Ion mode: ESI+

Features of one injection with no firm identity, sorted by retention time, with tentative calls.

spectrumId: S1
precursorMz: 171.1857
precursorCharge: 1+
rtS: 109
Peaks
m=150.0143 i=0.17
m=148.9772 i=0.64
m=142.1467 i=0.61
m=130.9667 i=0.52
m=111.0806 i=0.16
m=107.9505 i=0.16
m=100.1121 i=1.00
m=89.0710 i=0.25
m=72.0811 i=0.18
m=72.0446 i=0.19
C10H23N2+; most likely C10H22N2 as [M+H]+. No structure assigned. Some main peaks are unassigned, so the spectrum may be mixed.

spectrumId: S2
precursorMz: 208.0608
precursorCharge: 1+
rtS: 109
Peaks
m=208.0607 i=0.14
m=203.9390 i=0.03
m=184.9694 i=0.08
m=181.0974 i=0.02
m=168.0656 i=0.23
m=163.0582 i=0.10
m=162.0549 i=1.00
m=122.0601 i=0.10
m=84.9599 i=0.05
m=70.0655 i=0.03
C10H10NO4+; most likely C10H9NO4 as [M+H]+. No structure assigned.
Peak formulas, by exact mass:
- 122.0601 C7H8NO+ (loss of C3H2O3)
- 162.0549 C9H8NO2+ (loss of CH2O2)
- 208.0607 precursor

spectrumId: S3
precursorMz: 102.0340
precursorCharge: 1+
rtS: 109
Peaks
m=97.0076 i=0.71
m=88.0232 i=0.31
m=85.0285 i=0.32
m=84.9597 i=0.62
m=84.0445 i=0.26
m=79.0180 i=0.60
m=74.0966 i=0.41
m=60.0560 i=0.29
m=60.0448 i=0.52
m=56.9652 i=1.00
Unassigned.

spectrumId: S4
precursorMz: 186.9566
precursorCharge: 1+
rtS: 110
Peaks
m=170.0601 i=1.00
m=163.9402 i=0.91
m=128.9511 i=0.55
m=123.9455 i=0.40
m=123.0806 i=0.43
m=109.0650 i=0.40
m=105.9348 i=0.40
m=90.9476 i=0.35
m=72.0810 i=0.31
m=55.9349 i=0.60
Reads as inorganic or metal-containing ion.

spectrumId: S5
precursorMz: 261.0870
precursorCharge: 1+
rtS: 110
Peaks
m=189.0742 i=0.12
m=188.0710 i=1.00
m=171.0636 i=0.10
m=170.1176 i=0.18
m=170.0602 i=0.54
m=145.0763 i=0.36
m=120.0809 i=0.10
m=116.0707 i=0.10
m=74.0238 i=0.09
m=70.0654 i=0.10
Best ion formula, uncertain: C13H13N2O4+.
Ranked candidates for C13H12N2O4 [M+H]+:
- 0.19 O=C(O)C1Cc2c([nH]c3ccccc23)C(C(=O)O)N1
- 0.05 O=CC(=O)NC(Cc1c[nH]c2ccccc12)C(=O)O (in silico)
- 0.76 other
Peak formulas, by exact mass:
- 70.0654 C4H8N+
- 74.0238 C2H4NO2+
- 120.0809 C8H10N+
- 145.0763 C9H9N2+
- 170.0602 C11H8NO+ (loss of C2H5NO3)
- 188.0710 C11H10NO2+ (loss of C2H3NO2)

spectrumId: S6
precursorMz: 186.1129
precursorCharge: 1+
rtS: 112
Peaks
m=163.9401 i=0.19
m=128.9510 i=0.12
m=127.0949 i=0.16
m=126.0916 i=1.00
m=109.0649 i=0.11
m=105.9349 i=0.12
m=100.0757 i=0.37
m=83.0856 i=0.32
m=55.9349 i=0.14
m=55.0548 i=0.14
C9H16NO3+; most likely C9H15NO3 as [M+H]+. No structure assigned. A better scan would help confirm this.
Peak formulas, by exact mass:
- 55.0548 C4H7+
- 83.0856 C6H11+
- 100.0757 C5H10NO+ (loss of C4H6O2)
- 109.0649 C7H9O+ (loss of C2H7NO2)
- 126.0916 C7H12NO+ (loss of C2H4O2)

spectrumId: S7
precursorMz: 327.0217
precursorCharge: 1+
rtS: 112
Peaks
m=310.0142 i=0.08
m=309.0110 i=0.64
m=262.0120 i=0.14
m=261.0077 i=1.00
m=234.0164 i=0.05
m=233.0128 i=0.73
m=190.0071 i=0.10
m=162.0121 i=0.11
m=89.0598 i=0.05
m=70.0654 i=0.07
[M+H]+ of C11H10N4O4S2; best candidate, uncertain: Hirudonucleodisulfide b, CSc1c(C(O)CO)sc2nc3[nH]c(=O)[nH]c(=O)c3nc12. Likely class: Pteridines and derivatives.
Ranked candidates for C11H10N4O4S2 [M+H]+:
- 0.68 Hirudonucleodisulfide b, CSc1c(C(O)CO)sc2nc3[nH]c(=O)[nH]c(=O)c3nc12
- 0.32 other
Peak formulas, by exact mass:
- 162.0121 C7H4N3S+
- 233.0128 C9H5N4O2S+ (loss of C2H6O2S)
- 309.0110 C11H9N4O3S2+ (loss of H2O)

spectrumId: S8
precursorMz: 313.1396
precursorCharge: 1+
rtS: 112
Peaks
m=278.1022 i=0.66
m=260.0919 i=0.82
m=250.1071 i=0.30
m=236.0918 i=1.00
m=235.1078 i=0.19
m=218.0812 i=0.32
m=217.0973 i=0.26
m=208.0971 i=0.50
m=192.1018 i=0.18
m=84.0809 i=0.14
C14H21N2O6+; most likely C14H20N2O6 as [M+H]+. No structure assigned.
Peak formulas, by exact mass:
- 84.0809 C5H10N+
- 192.1018 C11H14NO2+
- 208.0971 C11H14NO3+
- 217.0973 C12H13N2O2+ (loss of C2H8O4)
- 218.0812 C12H12NO3+ (loss of C2H9NO3)
- 235.1078 C12H15N2O3+ (loss of C2H6O3)
- 236.0918 C12H14NO4+ (loss of C2H7NO2)
- 250.1071 C13H16NO4+ (loss of CH5NO2)
- 260.0919 C14H14NO4+ (loss of 2 H2O + NH3)
- 278.1022 C14H16NO5+ (loss of H2O + NH3)

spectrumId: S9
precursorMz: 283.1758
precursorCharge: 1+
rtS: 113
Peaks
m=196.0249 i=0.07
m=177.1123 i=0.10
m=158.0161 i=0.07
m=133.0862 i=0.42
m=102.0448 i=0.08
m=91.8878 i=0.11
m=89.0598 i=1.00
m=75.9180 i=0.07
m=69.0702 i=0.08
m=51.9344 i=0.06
Likely Hexaethylene glycol, OCCOCCOCCOCCOCCOCCO (C12H26O7, [M+H]+). Likely class: Organooxygen compounds.
Ranked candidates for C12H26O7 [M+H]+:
- 0.90 Hexaethylene glycol, OCCOCCOCCOCCOCCOCCO
- 0.10 other
Peak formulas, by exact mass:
- 69.0702 C5H9+
- 89.0598 C4H9O2+ (piece *CCOCCO)
- 133.0862 C6H13O3+ (piece *CCOCCOCCO)
- 177.1123 C8H17O4+ (piece *CCOCCOCCOCCO)

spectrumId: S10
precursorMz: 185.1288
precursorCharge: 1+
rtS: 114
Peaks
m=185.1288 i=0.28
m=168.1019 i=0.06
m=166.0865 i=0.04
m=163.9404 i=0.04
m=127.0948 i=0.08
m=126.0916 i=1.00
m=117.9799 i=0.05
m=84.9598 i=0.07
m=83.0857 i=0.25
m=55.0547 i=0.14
C9H17N2O2+; most likely C9H16N2O2 as [M+H]+. No structure assigned.
Peak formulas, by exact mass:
- 55.0547 C4H7+
- 83.0857 C6H11+
- 126.0916 C7H12NO+ (loss of C2H5NO)
- 168.1019 C9H14NO2+ (loss of NH3)
- 185.1288 precursor

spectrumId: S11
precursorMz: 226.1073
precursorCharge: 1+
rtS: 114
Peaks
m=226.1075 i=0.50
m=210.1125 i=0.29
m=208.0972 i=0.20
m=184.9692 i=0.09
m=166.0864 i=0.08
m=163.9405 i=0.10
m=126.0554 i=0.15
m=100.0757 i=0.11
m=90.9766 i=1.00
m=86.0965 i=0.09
Best ion formula, uncertain: C11H16NO4+.

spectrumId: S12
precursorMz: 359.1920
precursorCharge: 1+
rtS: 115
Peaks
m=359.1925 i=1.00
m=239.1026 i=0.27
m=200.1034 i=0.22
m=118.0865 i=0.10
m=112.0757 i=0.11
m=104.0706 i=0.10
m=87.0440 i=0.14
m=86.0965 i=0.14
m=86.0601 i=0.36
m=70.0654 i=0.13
Candidate ion formulas, none certain: C15H27N4O6+ 0.14. By mass alone: 118.0865 C5H12NO2+, 112.0757 C6H10NO+, 104.0706 C4H10NO2+, 87.0440 C4H7O2+, 86.0965 C5H12N+, 86.0601 C4H8NO+, 70.0654 C4H8N+. Possible markers: 86.0965 (leucine or isoleucine immonium), 70.0654 (proline immonium).

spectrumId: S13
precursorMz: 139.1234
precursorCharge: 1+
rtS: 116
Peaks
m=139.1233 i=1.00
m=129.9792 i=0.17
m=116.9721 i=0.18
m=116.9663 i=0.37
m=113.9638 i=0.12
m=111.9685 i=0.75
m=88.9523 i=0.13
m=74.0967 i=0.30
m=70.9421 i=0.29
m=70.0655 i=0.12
Best ion formula, uncertain: C8H15N2+. The call may need more than this one scan. Some main peaks are unassigned, so the spectrum may be mixed.

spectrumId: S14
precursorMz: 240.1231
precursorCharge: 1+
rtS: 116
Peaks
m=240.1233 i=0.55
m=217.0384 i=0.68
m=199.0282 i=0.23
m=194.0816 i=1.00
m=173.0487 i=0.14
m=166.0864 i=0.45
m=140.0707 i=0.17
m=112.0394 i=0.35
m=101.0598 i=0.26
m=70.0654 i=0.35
C12H18NO4+; most likely C12H17NO4 as [M+H]+. No structure assigned.
Ranked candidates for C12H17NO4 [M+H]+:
- 0.04 CCOC(=O)c1[nH]c(C)c(C(=O)OCC)c1C
- 0.04 5-(3-ethoxy-2-oxo-1-pyridinyl)pentanoic acid, CCOc1cccn(CCCCC(=O)O)c1=O
- 0.03 CCOC(=O)c1[nH]c(C)c(CCC(=O)O)c1C
- 0.89 other
Peak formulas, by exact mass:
- 70.0654 C4H8N+
- 101.0598 C5H9O2+
- 112.0394 C5H6NO2+
- 140.0707 C7H10NO2+
- 166.0864 C9H12NO2+ (loss of C3H6O2)
- 194.0816 C10H12NO3+ (loss of C2H6O)
- 240.1233 precursor

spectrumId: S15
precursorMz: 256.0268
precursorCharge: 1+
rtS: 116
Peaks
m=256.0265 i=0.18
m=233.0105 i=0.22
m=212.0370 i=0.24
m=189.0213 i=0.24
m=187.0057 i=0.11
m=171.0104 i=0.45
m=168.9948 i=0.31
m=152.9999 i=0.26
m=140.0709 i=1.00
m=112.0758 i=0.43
Neutral losses: CO2 to 212.0370.

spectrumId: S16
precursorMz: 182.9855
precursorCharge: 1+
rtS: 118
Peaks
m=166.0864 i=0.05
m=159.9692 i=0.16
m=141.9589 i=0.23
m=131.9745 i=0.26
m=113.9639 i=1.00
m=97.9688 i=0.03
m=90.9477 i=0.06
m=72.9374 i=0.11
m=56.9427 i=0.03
Reads as inorganic or metal-containing ion.

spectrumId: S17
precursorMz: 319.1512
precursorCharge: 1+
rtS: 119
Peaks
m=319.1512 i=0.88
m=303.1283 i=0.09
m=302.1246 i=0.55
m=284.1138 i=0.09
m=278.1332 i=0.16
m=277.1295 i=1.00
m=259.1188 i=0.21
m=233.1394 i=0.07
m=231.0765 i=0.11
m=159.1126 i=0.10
Best ion formula, uncertain: C14H19N6O3+.
Peak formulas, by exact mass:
- 159.1126 C7H15N2O2+
- 231.0765 C12H11N2O3+ (loss of C2H8N4)
- 233.1394 C12H17N4O+ (loss of C2H2N2O2)
- 259.1188 C13H15N4O2+ (loss of CH4N2O)
- 277.1295 C13H17N4O3+ (loss of CH2N2)
- 284.1138 C14H14N5O2+ (loss of H2O + NH3)
- 302.1246 C14H16N5O3+ (loss of NH3)
- 319.1512 precursor

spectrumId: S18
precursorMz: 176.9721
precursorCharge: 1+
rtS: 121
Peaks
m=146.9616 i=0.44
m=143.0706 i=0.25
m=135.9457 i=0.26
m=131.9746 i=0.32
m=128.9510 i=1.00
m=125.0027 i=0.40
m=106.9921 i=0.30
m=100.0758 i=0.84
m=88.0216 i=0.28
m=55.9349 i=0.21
Reads as inorganic or metal-containing ion.

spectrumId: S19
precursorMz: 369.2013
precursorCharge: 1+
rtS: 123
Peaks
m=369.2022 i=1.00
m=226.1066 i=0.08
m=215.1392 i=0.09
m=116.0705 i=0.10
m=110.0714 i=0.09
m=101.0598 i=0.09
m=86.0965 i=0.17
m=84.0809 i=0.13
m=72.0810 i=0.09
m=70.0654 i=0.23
By mass alone: 116.0705 C5H10NO2+, 110.0714 C5H8N3+, 101.0598 C5H9O2+, 86.0965 C5H12N+, 84.0809 C5H10N+, 72.0810 C4H10N+, 70.0654 C4H8N+. Possible markers: 110.0714 (histidine immonium), 86.0965 (leucine or isoleucine immonium), 84.0809 (lysine or pipecolate immonium).

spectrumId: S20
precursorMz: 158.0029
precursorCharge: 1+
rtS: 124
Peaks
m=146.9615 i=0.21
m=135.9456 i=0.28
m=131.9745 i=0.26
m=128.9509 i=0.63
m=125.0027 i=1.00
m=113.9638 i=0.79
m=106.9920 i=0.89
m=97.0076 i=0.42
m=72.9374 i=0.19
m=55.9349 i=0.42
Probably not a sample metabolite as such: iron adduct ion, FeC5H10O2+. A better scan would help confirm this.

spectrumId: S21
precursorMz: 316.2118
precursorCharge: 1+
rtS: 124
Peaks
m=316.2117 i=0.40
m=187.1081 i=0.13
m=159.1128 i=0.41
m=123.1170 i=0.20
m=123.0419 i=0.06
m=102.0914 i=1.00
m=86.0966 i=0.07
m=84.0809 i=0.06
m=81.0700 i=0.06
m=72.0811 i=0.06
C16H30NO5+; most likely C16H29NO5 as [M+H]+. No structure assigned. A better scan would help confirm this.
Ranked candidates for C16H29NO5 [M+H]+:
- 0.09 COC(=O)CCC(=O)OCCN1C(C)(C)CC(O)CC1(C)C
- 0.03 CC1(C)CC(OC(=O)CCCC(=O)O)CC(C)(C)N1CCO (in silico)
- 0.88 other
Peak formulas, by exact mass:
- 72.0811 C4H10N+
- 81.0700 C6H9+
- 84.0809 C5H10N+
- 86.0966 C5H12N+
- 102.0914 C5H12NO+
- 123.1170 C9H15+
- 316.2117 precursor

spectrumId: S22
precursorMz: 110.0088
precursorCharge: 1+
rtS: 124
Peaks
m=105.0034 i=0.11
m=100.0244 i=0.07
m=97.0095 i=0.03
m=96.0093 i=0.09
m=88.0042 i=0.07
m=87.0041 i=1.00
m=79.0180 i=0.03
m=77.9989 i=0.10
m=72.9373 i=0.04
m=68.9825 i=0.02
Probably not a sample metabolite as such: magnesium adduct ion, MgC3H4NO2+.

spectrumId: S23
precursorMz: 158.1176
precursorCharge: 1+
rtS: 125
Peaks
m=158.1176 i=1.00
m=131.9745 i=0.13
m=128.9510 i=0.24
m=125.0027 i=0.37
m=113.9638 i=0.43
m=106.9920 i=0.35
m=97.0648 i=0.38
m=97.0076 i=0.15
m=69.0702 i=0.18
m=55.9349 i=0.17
C8H16NO2+; most likely C8H15NO2 as [M+H]+. No structure assigned. Some main peaks are unassigned, so the spectrum may be mixed.

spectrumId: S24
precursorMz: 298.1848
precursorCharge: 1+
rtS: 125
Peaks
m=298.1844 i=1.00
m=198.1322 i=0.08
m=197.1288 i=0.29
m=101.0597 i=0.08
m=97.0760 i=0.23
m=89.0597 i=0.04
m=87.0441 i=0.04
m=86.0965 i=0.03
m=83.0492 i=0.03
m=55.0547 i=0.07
By mass alone: 101.0597 C5H9O2+, 97.0760 C5H9N2+, 89.0597 C4H9O2+, 87.0441 C4H7O2+, 86.0965 C5H12N+, 83.0492 C5H7O+, 55.0547 C4H7+.

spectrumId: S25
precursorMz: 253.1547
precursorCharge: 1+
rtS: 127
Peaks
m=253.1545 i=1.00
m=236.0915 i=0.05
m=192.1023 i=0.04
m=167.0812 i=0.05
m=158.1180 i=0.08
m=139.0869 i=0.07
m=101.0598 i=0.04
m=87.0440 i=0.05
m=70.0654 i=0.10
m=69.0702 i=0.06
Best ion formula, uncertain: C13H21N2O3+. Another ion of the same compound would help confirm this.
Peak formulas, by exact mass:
- 69.0702 C5H9+
- 70.0654 C4H8N+
- 87.0440 C4H7O2+
- 101.0598 C5H9O2+
- 139.0869 C7H11N2O+
- 158.1180 C8H16NO2+ (loss of C5H5NO)
- 167.0812 C8H11N2O2+ (loss of C5H10O)
- 192.1023 C11H14NO2+ (loss of C2H7NO)
- 253.1545 precursor

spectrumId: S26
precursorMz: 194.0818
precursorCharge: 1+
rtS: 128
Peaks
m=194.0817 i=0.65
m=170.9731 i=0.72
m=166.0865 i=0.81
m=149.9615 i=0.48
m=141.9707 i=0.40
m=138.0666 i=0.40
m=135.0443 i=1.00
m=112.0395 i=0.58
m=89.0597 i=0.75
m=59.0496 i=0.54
Best ion formula, uncertain: C10H12NO3+.
Ranked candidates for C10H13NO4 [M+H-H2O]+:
- 0.26 methyldopa, CC(N)(Cc1ccc(O)c(O)c1)C(=O)O
- 0.74 other
Peak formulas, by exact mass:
- 59.0496 C3H7O+
- 89.0597 C4H9O2+
- 112.0395 C5H6NO2+ (loss of C5H6O)
- 135.0443 C8H7O2+ (loss of C2H5NO)
- 166.0865 C9H12NO2+ (loss of CO)
- 194.0817 precursor

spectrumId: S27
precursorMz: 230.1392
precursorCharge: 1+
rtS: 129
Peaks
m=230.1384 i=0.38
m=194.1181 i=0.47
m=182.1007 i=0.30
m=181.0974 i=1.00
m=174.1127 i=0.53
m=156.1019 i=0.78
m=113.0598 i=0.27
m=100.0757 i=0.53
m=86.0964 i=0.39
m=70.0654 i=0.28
C11H20NO4+; most likely C11H19NO4 as [M+H]+. No structure assigned.
Peak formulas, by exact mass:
- 70.0654 C4H8N+
- 86.0964 C5H12N+
- 100.0757 C5H10NO+
- 113.0598 C6H9O2+
- 156.1019 C8H14NO2+ (loss of C3H6O2)
- 174.1127 C8H16NO3+ (loss of C3H4O)
- 194.1181 C11H16NO2+ (loss of 2 H2O)
- 230.1384 precursor

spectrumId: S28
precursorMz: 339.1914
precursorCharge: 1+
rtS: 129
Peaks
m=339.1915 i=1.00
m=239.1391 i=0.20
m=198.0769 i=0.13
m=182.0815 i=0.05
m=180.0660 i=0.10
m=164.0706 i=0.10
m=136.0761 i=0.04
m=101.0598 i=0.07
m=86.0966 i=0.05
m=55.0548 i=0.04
Best ion formula, uncertain: C17H27N2O5+. A better scan would help confirm this.
Peak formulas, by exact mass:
- 55.0548 C4H7+
- 86.0966 C5H12N+
- 101.0598 C5H9O2+
- 136.0761 C8H10NO+
- 164.0706 C9H10NO2+
- 180.0660 C9H10NO3+
- 182.0815 C9H12NO3+
- 198.0769 C9H12NO4+
- 239.1391 C12H19N2O3+
- 339.1915 precursor

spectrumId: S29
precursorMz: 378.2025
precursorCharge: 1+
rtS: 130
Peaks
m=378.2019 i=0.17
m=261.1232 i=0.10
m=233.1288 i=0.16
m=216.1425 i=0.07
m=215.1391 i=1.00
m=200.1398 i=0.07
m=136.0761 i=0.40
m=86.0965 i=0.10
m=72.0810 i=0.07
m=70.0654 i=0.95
Tentatively Tyr-Pro-Val, CC(C)C(NC(=O)C1CCCN1C(=O)C(N)Cc1ccc(O)cc1)C(=O)O or a related isomer (C19H27N3O5, [M+H]+). Likely class: Carboxylic acids and derivatives.
Ranked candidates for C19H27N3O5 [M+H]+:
- 0.68 Tyr-Pro-Val, CC(C)C(NC(=O)C1CCCN1C(=O)C(N)Cc1ccc(O)cc1)C(=O)O
- 0.32 other
Peak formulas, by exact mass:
- 70.0654 C4H8N+
- 72.0810 C4H10N+
- 86.0965 C5H12N+
- 136.0761 C8H10NO+
- 200.1398 C9H18N3O2+
- 215.1391 C10H19N2O3+
- 233.1288 C13H17N2O2+
- 261.1232 C14H17N2O3+
- 378.2019 precursor

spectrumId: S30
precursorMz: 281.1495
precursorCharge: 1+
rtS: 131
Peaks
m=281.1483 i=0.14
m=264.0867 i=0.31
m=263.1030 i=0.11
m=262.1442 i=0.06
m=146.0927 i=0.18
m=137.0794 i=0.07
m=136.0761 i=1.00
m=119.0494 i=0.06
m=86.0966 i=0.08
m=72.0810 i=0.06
Tentatively Tyrosyl-Valine, CC(C)C(NC(=O)C(N)Cc1ccc(O)cc1)C(=O)O or a related isomer (C14H20N2O4, [M+H]+). Likely class: Carboxylic acids and derivatives.
Ranked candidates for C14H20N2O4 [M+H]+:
- 0.43 Tyrosyl-Valine, CC(C)C(NC(=O)C(N)Cc1ccc(O)cc1)C(=O)O
- 0.57 other
Peak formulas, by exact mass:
- 72.0810 C4H10N+
- 86.0966 C5H12N+
- 119.0494 C8H7O+
- 136.0761 C8H10NO+
- 281.1483 precursor

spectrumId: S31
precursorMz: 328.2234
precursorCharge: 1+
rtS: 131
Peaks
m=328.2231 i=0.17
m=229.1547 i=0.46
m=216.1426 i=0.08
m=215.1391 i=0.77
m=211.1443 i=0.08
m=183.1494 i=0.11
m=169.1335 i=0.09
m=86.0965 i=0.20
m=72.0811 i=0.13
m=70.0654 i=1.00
Tentatively CCC(C)C(NC(=O)C1CCCN1C(=O)C(N)C(C)C)C(=O)O or a related isomer (C16H29N3O4, [M+H]+).
Ranked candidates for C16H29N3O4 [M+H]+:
- 0.28 Ile-Pro-Val, CCC(C)C(N)C(=O)N1CCCC1C(=O)NC(C(=O)O)C(C)C
- 0.10 Leu-Pro-Val, CC(C)CC(N)C(=O)N1CCCC1C(=O)NC(C(=O)O)C(C)C
- 0.03 CCC(C)C(NC(=O)C1CCCN1C(=O)C(N)C(C)C)C(=O)O
- 0.59 other
Peak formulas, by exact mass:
- 70.0654 C4H8N+
- 72.0811 C4H10N+
- 86.0965 C5H12N+
- 169.1335 C9H17N2O+
- 183.1494 C10H19N2O+
- 211.1443 C11H19N2O2+
- 215.1391 C10H19N2O3+
- 229.1547 C11H21N2O3+ (loss of C5H9NO)
- 328.2231 precursor

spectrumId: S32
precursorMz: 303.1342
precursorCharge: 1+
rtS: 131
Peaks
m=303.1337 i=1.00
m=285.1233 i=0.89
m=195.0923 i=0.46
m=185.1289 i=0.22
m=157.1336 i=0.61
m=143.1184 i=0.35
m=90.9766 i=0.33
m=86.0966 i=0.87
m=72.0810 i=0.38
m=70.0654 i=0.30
[M+H]+ of C16H18N2O4; best candidate, uncertain: Aspergillspin B, OCC(O)C(O)CC(O)c1nccc2c1[nH]c1ccccc12.
Ranked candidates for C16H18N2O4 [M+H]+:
- 0.59 Aspergillspin B, OCC(O)C(O)CC(O)c1nccc2c1[nH]c1ccccc12
- 0.41 other
Peak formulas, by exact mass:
- 70.0654 C4H8N+
- 72.0810 C4H10N+
- 86.0966 C5H12N+
- 195.0923 C13H11N2+
- 285.1233 C16H17N2O3+ (loss of H2O)
- 303.1337 precursor

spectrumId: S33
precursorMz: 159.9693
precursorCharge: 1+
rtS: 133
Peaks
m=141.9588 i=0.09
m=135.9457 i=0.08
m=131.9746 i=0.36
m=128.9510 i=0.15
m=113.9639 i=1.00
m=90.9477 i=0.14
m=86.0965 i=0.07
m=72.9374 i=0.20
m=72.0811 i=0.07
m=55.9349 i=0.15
Reads as inorganic or metal-containing ion.

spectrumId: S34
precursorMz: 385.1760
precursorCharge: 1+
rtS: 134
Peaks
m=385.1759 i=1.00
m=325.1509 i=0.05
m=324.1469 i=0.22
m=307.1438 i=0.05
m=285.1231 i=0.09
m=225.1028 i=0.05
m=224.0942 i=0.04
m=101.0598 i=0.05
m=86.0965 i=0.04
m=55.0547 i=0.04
C21H25N2O5+; most likely C21H24N2O5 as [M+H]+. No structure assigned. A better scan would help confirm this.
Ranked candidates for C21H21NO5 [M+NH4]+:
- 0.11 (4-oxo-3-phenoxychromen-7-yl) 2-amino-3-methylpentanoate, CCC(C)C(N)C(=O)Oc1ccc2c(=O)c(Oc3ccccc3)coc2c1
- 0.89 other
Peak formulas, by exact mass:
- 55.0547 C4H7+
- 86.0965 C5H12N+
- 101.0598 C5H9O2+
- 224.0942 C14H12N2O+•
- 225.1028 C14H13N2O+
- 285.1231 C16H17N2O3+
- 307.1438 C19H19N2O2+ (loss of C2H6O3)
- 324.1469 C19H20N2O3+•
- 385.1759 precursor
